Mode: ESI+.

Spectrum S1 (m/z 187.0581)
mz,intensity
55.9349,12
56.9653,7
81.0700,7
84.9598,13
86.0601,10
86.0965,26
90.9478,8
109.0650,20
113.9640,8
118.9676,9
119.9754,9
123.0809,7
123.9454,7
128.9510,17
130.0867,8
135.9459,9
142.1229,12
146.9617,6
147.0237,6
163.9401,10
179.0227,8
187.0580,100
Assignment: No confident formula. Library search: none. Elutes at 0.4 min.

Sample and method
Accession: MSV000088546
